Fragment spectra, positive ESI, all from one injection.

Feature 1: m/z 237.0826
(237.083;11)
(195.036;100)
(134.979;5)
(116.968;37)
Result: Probably not a sample metabolite as such: calcium adduct ion, CaC8H21O3S+. Estimated probability 0.93. Eluted at 72.7 min.

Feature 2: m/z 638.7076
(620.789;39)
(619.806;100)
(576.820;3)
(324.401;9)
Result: Reads as inorganic or metal-containing ion. This scan alone may not settle the call. Estimated probability 0.78. Eluted at 73.7 min.

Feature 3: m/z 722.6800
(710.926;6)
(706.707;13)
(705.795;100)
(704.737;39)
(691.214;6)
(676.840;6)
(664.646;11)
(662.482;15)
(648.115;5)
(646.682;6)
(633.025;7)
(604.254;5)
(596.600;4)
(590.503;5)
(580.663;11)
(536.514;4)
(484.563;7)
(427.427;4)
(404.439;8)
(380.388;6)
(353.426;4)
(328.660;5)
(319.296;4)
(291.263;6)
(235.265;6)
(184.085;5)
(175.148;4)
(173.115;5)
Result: Best ion formula, uncertain: C49H88NO2+. This scan alone may not settle the call. Eluted at 74.2 min.

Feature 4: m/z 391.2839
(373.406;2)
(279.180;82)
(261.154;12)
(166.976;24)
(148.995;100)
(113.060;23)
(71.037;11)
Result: Best ion formula, uncertain: C24H39O4+. Some main peaks are unassigned, so the spectrum may be mixed. Eluted at 76.0 min.

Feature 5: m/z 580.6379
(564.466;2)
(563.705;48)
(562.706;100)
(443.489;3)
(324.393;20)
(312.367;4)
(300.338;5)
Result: Reads as inorganic or metal-containing ion. Estimated probability 0.80. Eluted at 76.1 min.

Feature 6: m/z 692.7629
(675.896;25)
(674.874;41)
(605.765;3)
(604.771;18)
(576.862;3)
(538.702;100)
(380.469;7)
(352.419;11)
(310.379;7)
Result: Reads as inorganic or metal-containing ion. Estimated probability 0.65. Eluted at 77.0 min.

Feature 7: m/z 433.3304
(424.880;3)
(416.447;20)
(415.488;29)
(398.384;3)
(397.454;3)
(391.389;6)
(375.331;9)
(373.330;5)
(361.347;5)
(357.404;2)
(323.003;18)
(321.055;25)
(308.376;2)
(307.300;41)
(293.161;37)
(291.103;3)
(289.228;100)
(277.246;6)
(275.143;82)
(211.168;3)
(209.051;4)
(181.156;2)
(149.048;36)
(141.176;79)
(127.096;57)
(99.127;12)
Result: Best ion formula, uncertain: C27H45O4+. This scan alone may not settle the call. Some main peaks are unassigned, so the spectrum may be mixed. Eluted at 77.1 min.

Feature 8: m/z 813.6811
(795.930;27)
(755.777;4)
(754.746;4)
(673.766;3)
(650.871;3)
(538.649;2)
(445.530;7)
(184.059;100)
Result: Best ion formula, uncertain: C47H94N2O6P+. This scan alone may not settle the call. Eluted at 77.6 min.

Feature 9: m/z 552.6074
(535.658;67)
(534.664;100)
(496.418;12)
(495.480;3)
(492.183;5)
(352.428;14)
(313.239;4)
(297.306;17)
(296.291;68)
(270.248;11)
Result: Reads as inorganic or metal-containing ion. Estimated probability 0.80. Eluted at 78.2 min.

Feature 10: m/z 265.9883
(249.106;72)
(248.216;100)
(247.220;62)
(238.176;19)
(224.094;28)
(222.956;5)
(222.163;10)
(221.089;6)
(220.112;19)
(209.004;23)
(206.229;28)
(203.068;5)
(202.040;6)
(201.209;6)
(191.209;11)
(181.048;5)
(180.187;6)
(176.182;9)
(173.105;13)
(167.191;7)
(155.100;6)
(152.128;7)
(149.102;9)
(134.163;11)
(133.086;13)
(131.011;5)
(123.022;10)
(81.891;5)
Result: Reads as inorganic or metal-containing ion. This scan alone may not settle the call. Estimated probability 0.78. Eluted at 78.2 min.

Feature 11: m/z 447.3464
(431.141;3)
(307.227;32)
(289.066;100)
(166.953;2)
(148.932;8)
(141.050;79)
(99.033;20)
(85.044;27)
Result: Best ion formula, uncertain: C28H47O4+. Some main peaks are unassigned, so the spectrum may be mixed. Eluted at 78.7 min.

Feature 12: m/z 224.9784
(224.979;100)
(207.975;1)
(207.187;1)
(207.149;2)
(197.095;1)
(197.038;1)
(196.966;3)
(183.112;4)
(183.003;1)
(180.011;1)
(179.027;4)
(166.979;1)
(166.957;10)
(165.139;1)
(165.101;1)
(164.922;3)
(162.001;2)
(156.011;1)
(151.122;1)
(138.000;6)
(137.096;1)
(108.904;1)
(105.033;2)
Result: Not annotated. Eluted at 81.9 min.

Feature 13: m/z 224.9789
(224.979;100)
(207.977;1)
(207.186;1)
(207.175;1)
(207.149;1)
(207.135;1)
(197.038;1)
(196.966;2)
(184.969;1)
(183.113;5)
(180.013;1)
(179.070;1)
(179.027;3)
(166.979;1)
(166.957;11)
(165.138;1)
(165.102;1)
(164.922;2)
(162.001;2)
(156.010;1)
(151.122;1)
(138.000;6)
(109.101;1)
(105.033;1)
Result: Unassigned. Eluted at 83.0 min.

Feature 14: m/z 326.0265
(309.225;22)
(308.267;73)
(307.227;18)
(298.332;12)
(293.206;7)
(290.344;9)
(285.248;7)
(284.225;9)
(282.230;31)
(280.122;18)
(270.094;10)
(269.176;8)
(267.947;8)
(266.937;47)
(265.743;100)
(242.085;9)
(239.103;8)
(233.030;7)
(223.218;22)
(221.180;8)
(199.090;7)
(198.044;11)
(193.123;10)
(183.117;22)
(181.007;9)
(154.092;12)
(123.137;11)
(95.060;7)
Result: By mass alone: 95.060 C5H7N2+. Eluted at 84.5 min.

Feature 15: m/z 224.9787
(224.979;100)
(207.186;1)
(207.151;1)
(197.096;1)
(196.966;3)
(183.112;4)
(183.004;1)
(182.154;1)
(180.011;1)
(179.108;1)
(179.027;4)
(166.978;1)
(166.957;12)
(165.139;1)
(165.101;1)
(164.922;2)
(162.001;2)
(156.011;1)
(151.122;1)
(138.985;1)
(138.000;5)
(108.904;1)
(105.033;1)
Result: No confident match or formula. Eluted at 85.1 min.

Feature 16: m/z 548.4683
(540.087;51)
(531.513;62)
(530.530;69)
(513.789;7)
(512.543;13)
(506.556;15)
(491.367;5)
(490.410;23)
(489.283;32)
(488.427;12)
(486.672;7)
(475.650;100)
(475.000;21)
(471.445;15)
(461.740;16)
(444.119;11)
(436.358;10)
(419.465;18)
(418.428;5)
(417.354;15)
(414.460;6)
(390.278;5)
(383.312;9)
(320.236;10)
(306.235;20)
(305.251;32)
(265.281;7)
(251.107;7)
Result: Best ion formula, uncertain: C34H62NO4+. This scan alone may not settle the call. Some main peaks are unassigned, so the spectrum may be mixed. Eluted at 88.4 min.

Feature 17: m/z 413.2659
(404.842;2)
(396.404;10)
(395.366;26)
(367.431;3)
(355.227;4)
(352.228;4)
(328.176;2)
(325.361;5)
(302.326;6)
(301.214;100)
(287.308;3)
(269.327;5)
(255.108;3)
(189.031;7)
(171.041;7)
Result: Best ion formula, uncertain: C24H38NaO4+. Estimated probability 0.72. Eluted at 88.5 min.
Fragment ions: 171.041 C9H8NaO2+ | 301.214 C18H30NaO2+
Ranked candidates for C24H38O4 [M+Na]+: Diisooctyl phthalate, CC(C)CCCCCOC(=O)c1ccccc1C(=O)OCCCCCC(C)C, p=0.10 | something else, p=0.90

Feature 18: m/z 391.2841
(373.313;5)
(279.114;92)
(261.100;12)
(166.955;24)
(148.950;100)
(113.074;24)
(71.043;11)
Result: Best ion formula, uncertain: C24H39O4+. This scan alone may not settle the call. Some main peaks are unassigned, so the spectrum may be mixed. Eluted at 89.7 min.

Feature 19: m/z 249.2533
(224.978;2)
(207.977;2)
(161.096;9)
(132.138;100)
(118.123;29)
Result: By mass alone: 132.138 C7H18NO+, 118.123 C6H16NO+. Eluted at 90.0 min.

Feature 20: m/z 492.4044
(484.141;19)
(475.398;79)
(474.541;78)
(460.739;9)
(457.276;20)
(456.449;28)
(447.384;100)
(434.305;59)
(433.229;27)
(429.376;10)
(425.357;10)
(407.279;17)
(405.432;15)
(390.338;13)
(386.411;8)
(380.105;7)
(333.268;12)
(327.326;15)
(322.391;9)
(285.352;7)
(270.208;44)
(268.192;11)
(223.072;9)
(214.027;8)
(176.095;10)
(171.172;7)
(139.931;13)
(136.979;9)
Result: Best ion formula, uncertain: C30H54NO4+. Eluted at 90.1 min.

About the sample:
Organism: Homo sapiens
Instrument: LTQ Orbitrap Velos
This injection: method: lipidomics LC-MS/MS, positive mode, HSS T3, LTQ Orbitrap Velos; material: primary lung fibroblasts; treatment: icMERS-CoV infection; time: 12 h
Title: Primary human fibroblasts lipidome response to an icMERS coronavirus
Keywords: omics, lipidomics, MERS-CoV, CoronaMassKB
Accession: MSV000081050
